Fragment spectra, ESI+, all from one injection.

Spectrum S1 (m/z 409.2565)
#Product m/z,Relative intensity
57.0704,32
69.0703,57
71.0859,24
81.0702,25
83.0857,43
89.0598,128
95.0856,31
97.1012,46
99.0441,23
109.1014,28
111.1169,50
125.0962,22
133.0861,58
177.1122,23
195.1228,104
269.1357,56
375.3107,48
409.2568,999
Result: Ion C21H38NaO6+, likely [M+Na]+ of C21H38O6; structure open. Another ion of the same compound would help confirm this. (p = 0.84). Retention 3.6 min.
Annotated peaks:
- 409.2568: C21H38NaO6+ precursor
- 269.1357: C12H22NaO5+ (C9H16O lost)
- 195.1228: C8H19O5+
- 125.0962: C8H13O+
- 111.1169: C8H15+
- 109.1014: C8H13+
- 99.0441: C5H7O2+
- 97.1012: C7H13+
- 95.0856: C7H11+
- 83.0857: C6H11+
- 81.0702: C6H9+
- 71.0859: C5H11+
- 69.0703: C5H9+
- 57.0704: C4H9+

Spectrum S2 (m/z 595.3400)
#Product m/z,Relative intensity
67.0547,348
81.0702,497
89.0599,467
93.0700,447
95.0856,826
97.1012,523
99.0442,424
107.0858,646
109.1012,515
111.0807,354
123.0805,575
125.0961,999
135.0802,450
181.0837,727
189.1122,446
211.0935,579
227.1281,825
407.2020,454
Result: By mass alone: 111.0807 C7H11O+, 109.1012 C8H13+, 107.0858 C8H11+, 97.1012 C7H13+, 95.0856 C7H11+, 93.0700 C7H9+, 89.0599 C4H9O2+, 81.0702 C6H9+, 67.0547 C5H7+. Retention 3.7 min.

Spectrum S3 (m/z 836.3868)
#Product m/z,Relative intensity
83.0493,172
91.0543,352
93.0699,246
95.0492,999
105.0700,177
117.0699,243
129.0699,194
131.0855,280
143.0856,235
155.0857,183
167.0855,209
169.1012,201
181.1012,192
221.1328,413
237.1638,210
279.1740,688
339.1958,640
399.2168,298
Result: By mass alone: 169.1012 C13H13+, 155.0857 C12H11+, 143.0856 C11H11+, 131.0855 C10H11+, 129.0699 C10H9+, 117.0699 C9H9+, 105.0700 C8H9+, 93.0699 C7H9+, 91.0543 C7H7+. Retention 3.6 min.

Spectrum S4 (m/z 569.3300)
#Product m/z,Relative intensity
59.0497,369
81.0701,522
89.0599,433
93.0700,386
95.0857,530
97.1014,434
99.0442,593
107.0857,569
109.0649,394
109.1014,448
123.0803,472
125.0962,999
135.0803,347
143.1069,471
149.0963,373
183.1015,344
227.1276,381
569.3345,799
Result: By mass alone: 109.1014 C8H13+, 107.0857 C8H11+, 97.1014 C7H13+, 95.0857 C7H11+, 93.0700 C7H9+, 89.0599 C4H9O2+, 81.0701 C6H9+, 59.0497 C3H7O+. Tentative formulas, best first: C30H49O10+, score 0.28. Retention 3.6 min.

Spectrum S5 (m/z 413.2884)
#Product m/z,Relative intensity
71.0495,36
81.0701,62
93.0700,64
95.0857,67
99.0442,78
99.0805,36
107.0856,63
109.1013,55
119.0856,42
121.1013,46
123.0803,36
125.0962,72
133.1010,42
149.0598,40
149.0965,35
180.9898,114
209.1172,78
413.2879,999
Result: Tentative composition C23H41O6+. A better scan would help confirm this. (p = 0.70). Retention 3.6 min.
Annotated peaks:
- 413.2879: C23H41O6+ precursor
- 209.1172: C12H17O3+
- 149.0965: C10H13O+
- 149.0598: C9H9O2+
- 133.1010: C10H13+
- 125.0962: C8H13O+
- 123.0803: C8H11O+
- 121.1013: C9H13+
- 119.0856: C9H11+
- 109.1013: C8H13+
- 107.0856: C8H11+
- 99.0805: C6H11O+
- 99.0442: C5H7O2+
- 95.0857: C7H11+
- 93.0700: C7H9+
- 81.0701: C6H9+
- 71.0495: C4H7O+

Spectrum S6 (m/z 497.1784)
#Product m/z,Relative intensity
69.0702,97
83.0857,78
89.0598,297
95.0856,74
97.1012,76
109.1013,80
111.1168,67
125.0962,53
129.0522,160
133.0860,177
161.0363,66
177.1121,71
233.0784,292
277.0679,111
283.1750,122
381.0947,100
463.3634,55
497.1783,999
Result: Ion C25H30NaO9+, likely [M+Na]+ of C25H30O9; structure open. A better scan would help confirm this. (p = 0.81). Retention 3.6 min.
Annotated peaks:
- 497.1783: C25H30NaO9+ precursor
- 381.0947: C19H18NaO7+ (C6H12O2 lost)
- 277.0679: C12H14NaO6+
- 233.0784: C11H14NaO4+
- 177.1121: C8H17O4+
- 133.0860: C6H13O3+
- 129.0522: C4H10NaO3+
- 125.0962: C8H13O+
- 111.1168: C8H15+
- 109.1013: C8H13+
- 97.1012: C7H13+
- 95.0856: C7H11+
- 89.0598: C4H9O2+
- 83.0857: C6H11+
- 69.0702: C5H9+

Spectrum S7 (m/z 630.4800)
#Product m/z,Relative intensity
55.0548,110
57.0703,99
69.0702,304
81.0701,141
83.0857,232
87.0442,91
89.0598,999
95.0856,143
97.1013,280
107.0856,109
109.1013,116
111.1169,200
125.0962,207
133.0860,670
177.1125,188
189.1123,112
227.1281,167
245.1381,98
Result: Tentatively CCCCCCCCCCCOCCOCCOCCOCCOCCOCCOCCOCCOCCOCCO or a related isomer (C31H64O11, [M+NH4]+). (p = 0.52). Retention 3.6 min.
Candidates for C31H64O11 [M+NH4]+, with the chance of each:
- CCCCCCCCCCCC(O)COCCOCCOCCOCCOCCOCCOCCOCCOCCO (in silico) 0.07
- CCCCCCCCCCCOCCOCCOCCOCCOCCOCCOCCOCCOCCOCCO 0.03
- something else 0.90
Annotated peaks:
- 245.1381: C12H21O5+
- 227.1281: C12H19O4+
- 189.1123: C9H17O4+
- 177.1125: C8H17O4+
- 133.0860: C6H13O3+
- 125.0962: C8H13O+
- 111.1169: C8H15+
- 109.1013: C8H13+
- 107.0856: C8H11+
- 97.1013: C7H13+
- 95.0856: C7H11+
- 89.0598: C4H9O2+
- 87.0442: C4H7O2+
- 83.0857: C6H11+
- 81.0701: C6H9+
- 69.0702: C5H9+
- 57.0703: C4H9+
- 55.0548: C4H7+

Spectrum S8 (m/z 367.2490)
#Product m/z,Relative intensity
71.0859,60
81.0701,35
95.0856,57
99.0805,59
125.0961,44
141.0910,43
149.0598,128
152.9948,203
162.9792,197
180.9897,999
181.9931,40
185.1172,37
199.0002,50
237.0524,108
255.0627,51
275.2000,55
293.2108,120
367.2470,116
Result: Tentative composition C21H35O5+. A better scan would help confirm this. Much of the strong signal is not assigned to this ion. Retention 3.6 min.

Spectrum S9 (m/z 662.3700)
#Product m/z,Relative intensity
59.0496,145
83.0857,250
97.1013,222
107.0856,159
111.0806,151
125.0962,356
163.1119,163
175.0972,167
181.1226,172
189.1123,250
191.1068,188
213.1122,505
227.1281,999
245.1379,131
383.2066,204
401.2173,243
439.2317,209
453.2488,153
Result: Tentative composition C32H56NO13+. (p = 0.78). Retention 3.6 min.
Annotated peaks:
- 453.2488: C24H37O8+
- 439.2317: C23H35O8+
- 401.2173: C20H33O8+
- 383.2066: C20H31O7+
- 245.1379: C12H21O5+
- 227.1281: C12H19O4+
- 213.1122: C11H17O4+
- 191.1068: C12H15O2+
- 189.1123: C9H17O4+
- 181.1226: C11H17O2+
- 175.0972: C8H15O4+
- 163.1119: C11H15O+
- 125.0962: C8H13O+
- 111.0806: C7H11O+
- 107.0856: C8H11+
- 97.1013: C7H13+
- 83.0857: C6H11+
- 59.0496: C3H7O+

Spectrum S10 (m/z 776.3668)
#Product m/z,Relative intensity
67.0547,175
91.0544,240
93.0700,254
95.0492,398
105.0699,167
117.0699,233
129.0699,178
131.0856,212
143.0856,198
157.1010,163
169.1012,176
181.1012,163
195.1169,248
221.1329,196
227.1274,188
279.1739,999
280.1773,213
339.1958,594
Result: Ion C36H58NO17+, likely [M+NH4]+ of C36H54O17; structure open. (p = 0.85). Retention 3.6 min.
Annotated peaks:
- 339.1958: C22H27O3+
- 279.1739: C20H23O+
- 227.1274: C12H19O4+
- 221.1329: C17H17+
- 195.1169: C15H15+
- 181.1012: C14H13+
- 169.1012: C13H13+
- 157.1010: C12H13+
- 143.0856: C11H11+
- 131.0856: C10H11+
- 129.0699: C10H9+
- 117.0699: C9H9+
- 105.0699: C8H9+
- 95.0492: C6H7O+
- 93.0700: C7H9+
- 91.0544: C7H7+
- 67.0547: C5H7+

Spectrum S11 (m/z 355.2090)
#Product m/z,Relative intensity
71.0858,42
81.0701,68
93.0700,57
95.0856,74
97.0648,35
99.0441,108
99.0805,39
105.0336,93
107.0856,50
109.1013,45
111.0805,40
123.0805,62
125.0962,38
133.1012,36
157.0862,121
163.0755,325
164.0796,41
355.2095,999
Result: By mass alone: 157.0862 C8H13O3+, 133.1012 C10H13+, 109.1013 C8H13+, 107.0856 C8H11+, 95.0856 C7H11+, 93.0700 C7H9+, 81.0701 C6H9+, 71.0858 C5H11+. Retention 3.6 min.

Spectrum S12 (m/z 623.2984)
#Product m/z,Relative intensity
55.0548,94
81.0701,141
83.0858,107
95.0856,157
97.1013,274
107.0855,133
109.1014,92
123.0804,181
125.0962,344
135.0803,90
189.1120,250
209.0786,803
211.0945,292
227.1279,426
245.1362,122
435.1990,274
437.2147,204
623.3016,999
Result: By mass alone: 109.1014 C8H13+, 107.0855 C8H11+, 97.1013 C7H13+, 95.0856 C7H11+, 83.0858 C6H11+, 81.0701 C6H9+, 55.0548 C4H7+. Retention 3.6 min.

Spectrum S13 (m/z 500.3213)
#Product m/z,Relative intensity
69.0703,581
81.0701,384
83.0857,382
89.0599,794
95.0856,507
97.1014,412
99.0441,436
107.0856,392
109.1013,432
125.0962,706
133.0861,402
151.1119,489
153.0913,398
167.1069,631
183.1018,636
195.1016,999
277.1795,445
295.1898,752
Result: Ion C26H46NO8+, likely [M+NH4]+ of C26H42O8; structure open. A better scan would help confirm this. (p = 0.87). Retention 3.7 min.
Annotated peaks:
- 295.1898: C17H27O4+
- 277.1795: C17H25O3+
- 195.1016: C11H15O3+
- 183.1018: C10H15O3+
- 167.1069: C10H15O2+
- 153.0913: C9H13O2+
- 151.1119: C10H15O+
- 133.0861: C6H13O3+
- 125.0962: C8H13O+
- 109.1013: C8H13+
- 107.0856: C8H11+
- 99.0441: C5H7O2+
- 97.1014: C7H13+
- 95.0856: C7H11+
- 89.0599: C4H9O2+
- 83.0857: C6H11+
- 81.0701: C6H9+
- 69.0703: C5H9+

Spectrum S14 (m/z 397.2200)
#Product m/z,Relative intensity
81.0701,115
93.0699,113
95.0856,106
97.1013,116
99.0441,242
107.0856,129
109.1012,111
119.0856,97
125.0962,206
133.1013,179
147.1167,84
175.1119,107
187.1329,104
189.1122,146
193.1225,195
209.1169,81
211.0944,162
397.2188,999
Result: Tentative composition C19H34NaO7+. Another ion of the same compound would help confirm this. (p = 0.57). Retention 3.7 min.
Annotated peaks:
- 397.2188: C19H34NaO7+ precursor
- 211.0944: C9H16NaO4+ (C10H18O3 lost)
- 209.1169: C12H17O3+ (C7H17NaO4 lost)
- 193.1225: C12H17O2+
- 189.1122: C9H17O4+
- 187.1329: C10H19O3+
- 175.1119: C12H15O+
- 147.1167: C11H15+
- 133.1013: C10H13+
- 125.0962: C8H13O+
- 119.0856: C9H11+
- 109.1012: C8H13+
- 107.0856: C8H11+
- 99.0441: C5H7O2+
- 97.1013: C7H13+
- 95.0856: C7H11+
- 93.0699: C7H9+
- 81.0701: C6H9+

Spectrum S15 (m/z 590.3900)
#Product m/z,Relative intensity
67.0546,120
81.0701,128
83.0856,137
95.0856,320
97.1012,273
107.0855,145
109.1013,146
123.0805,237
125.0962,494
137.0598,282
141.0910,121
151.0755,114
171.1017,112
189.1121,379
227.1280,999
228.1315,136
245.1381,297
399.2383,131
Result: Tentative composition C30H56NO10+. Another ion of the same compound would help confirm this. (p = 0.71). Retention 3.7 min.
Annotated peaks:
- 399.2383: C21H35O7+ (C9H21NO3 lost)
- 245.1381: C12H21O5+
- 227.1280: C12H19O4+
- 189.1121: C9H17O4+
- 171.1017: C9H15O3+
- 151.0755: C9H11O2+
- 141.0910: C8H13O2+
- 137.0598: C8H9O2+
- 125.0962: C8H13O+
- 123.0805: C8H11O+
- 109.1013: C8H13+
- 107.0855: C8H11+
- 97.1012: C7H13+
- 95.0856: C7H11+
- 83.0856: C6H11+
- 81.0701: C6H9+
- 67.0546: C5H7+

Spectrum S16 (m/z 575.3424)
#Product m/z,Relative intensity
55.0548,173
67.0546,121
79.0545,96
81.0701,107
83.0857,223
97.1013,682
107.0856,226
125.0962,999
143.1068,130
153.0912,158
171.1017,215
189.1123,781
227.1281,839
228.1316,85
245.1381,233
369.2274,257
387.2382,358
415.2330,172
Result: Tentative composition C29H51O11+. Retention 3.6 min.
Annotated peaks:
- 415.2330: C21H35O8+ (C8H16O3 lost)
- 387.2382: C20H35O7+ (C9H16O4 lost)
- 369.2274: C20H33O6+
- 245.1381: C12H21O5+
- 227.1281: C12H19O4+
- 189.1123: C9H17O4+
- 171.1017: C9H15O3+
- 153.0912: C9H13O2+
- 143.1068: C8H15O2+
- 125.0962: C8H13O+
- 107.0856: C8H11+
- 97.1013: C7H13+
- 83.0857: C6H11+
- 81.0701: C6H9+
- 79.0545: C6H7+
- 67.0546: C5H7+
- 55.0548: C4H7+

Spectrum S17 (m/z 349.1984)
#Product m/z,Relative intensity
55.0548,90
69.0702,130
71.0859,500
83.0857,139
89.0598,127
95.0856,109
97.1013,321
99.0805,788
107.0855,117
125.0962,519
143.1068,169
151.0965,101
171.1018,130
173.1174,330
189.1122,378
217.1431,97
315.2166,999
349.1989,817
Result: Tentative composition C18H30NaO5+. Another ion of the same compound would help confirm this. (p = 0.76). Retention 3.6 min.
Annotated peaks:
- 349.1989: C18H30NaO5+ precursor
- 217.1431: C11H21O4+ (C7H9NaO lost)
- 189.1122: C9H17O4+ (C9H13NaO lost)
- 173.1174: C9H17O3+ (C9H13NaO2 lost)
- 171.1018: C9H15O3+ (C9H15NaO2 lost)
- 151.0965: C6H15O4+ (C12H15NaO lost)
- 143.1068: C8H15O2+
- 125.0962: C8H13O+
- 107.0855: C8H11+
- 99.0805: C6H11O+
- 97.1013: C7H13+
- 95.0856: C7H11+
- 83.0857: C6H11+
- 71.0859: C5H11+
- 69.0702: C5H9+
- 55.0548: C4H7+

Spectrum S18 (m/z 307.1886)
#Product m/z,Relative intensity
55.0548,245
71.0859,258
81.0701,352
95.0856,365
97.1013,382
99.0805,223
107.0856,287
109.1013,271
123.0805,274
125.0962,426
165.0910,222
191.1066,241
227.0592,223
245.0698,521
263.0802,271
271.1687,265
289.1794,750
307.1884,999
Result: Composition C18H27O4+; not identified further. A better scan would help confirm this. (p = 0.93). Retention 3.6 min.
Annotated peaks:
- 307.1884: C18H27O4+ precursor
- 289.1794: C18H25O3+ (H2O lost)
- 271.1687: C18H23O2+ (2 H2O lost)
- 191.1066: C12H15O2+ (C6H12O2 lost)
- 165.0910: C10H13O2+ (C8H14O2 lost)
- 125.0962: C8H13O+ (C10H14O3 lost)
- 123.0805: C8H11O+ (C10H16O3 lost)
- 109.1013: C8H13+ (C10H14O4 lost)
- 107.0856: C8H11+
- 99.0805: C6H11O+
- 97.1013: C7H13+
- 95.0856: C7H11+
- 81.0701: C6H9+
- 71.0859: C5H11+
- 55.0548: C4H7+

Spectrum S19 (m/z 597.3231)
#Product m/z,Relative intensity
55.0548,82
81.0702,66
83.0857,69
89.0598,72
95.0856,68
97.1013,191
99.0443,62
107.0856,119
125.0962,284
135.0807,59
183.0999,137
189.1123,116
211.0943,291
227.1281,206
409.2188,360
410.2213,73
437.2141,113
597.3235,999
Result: Tentative composition C29H50NaO11+. Retention 3.6 min.
Annotated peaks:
- 597.3235: C29H50NaO11+ precursor
- 437.2141: C21H34NaO8+ (C8H16O3 lost)
- 409.2188: C20H34NaO7+ (C9H16O4 lost)
- 227.1281: C12H19O4+
- 211.0943: C9H16NaO4+
- 189.1123: C9H17O4+
- 183.0999: C8H16NaO3+
- 135.0807: C9H11O+
- 125.0962: C8H13O+
- 107.0856: C8H11+
- 99.0443: C5H7O2+
- 97.1013: C7H13+
- 95.0856: C7H11+
- 89.0598: C4H9O2+
- 83.0857: C6H11+
- 81.0702: C6H9+
- 55.0548: C4H7+

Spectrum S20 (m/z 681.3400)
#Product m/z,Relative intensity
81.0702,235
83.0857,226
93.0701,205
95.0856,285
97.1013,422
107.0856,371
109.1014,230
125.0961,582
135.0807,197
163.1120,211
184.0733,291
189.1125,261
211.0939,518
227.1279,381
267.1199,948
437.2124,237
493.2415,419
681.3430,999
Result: By mass alone: 135.0807 C9H11O+, 109.1014 C8H13+, 107.0856 C8H11+, 97.1013 C7H13+, 95.0856 C7H11+, 93.0701 C7H9+, 83.0857 C6H11+, 81.0702 C6H9+. Retention 3.7 min.

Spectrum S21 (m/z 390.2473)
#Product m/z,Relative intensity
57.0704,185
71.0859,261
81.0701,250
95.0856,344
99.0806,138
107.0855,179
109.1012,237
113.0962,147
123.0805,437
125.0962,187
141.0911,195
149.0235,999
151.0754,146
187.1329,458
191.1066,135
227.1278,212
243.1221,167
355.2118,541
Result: Precursor loses H2O + NH3 to 355.2118. By mass alone: 109.1012 C8H13+, 107.0855 C8H11+, 95.0856 C7H11+, 81.0701 C6H9+, 71.0859 C5H11+, 57.0704 C4H9+. Retention 3.6 min.

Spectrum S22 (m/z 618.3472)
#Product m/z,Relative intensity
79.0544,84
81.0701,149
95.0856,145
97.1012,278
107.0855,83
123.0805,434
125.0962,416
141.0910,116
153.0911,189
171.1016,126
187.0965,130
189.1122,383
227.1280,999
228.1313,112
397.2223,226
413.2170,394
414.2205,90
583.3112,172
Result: Precursor loses H2O + NH3 to 583.3112. By mass alone: 107.0855 C8H11+, 97.1012 C7H13+, 95.0856 C7H11+, 81.0701 C6H9+, 79.0544 C6H7+. Tentative formulas, best first: C30H52NO12+, score 0.34. Retention 3.6 min.

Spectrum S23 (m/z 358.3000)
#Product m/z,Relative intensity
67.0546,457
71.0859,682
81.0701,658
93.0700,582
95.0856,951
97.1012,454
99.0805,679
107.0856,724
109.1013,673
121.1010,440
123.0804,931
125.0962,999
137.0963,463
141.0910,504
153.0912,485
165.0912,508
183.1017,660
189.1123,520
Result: By mass alone: 121.1010 C9H13+, 109.1013 C8H13+, 107.0856 C8H11+, 97.1012 C7H13+, 95.0856 C7H11+, 93.0700 C7H9+, 81.0701 C6H9+, 71.0859 C5H11+, 67.0546 C5H7+. Retention 3.6 min.

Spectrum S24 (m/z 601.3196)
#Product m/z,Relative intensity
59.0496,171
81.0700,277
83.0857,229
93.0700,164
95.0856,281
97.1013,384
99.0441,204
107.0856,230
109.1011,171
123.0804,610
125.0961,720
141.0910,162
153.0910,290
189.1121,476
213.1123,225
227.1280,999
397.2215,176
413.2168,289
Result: Ion C30H49O12+, likely [M+H]+ of C30H48O12; structure open. A better scan would help confirm this. (p = 0.79). Retention 3.6 min.
Annotated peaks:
- 413.2168: C21H33O8+ (C9H16O4 lost)
- 397.2215: C21H33O7+
- 227.1280: C12H19O4+
- 213.1123: C11H17O4+
- 189.1121: C9H17O4+
- 153.0910: C9H13O2+
- 141.0910: C8H13O2+
- 125.0961: C8H13O+
- 123.0804: C8H11O+
- 109.1011: C8H13+
- 107.0856: C8H11+
- 99.0441: C5H7O2+
- 97.1013: C7H13+
- 95.0856: C7H11+
- 93.0700: C7H9+
- 83.0857: C6H11+
- 81.0700: C6H9+
- 59.0496: C3H7O+

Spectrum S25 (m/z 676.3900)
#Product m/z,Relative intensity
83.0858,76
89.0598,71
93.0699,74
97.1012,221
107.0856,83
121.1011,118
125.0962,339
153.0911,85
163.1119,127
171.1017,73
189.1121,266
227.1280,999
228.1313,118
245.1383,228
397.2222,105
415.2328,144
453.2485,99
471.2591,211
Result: By mass alone: 121.1011 C9H13+, 107.0856 C8H11+, 97.1012 C7H13+, 93.0699 C7H9+, 89.0598 C4H9O2+, 83.0858 C6H11+. Tentative formulas, best first: C33H58NO13+, score 0.30. Retention 3.6 min.

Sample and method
Organism or sample type: Homo sapiens
Acquired on: Q Exactive
Time: day 14
Material: arm skin swab
Method: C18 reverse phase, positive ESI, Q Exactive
Extract: ethanol-water (9:1)
Keywords: SEED, untargeted metabolomics, fecal
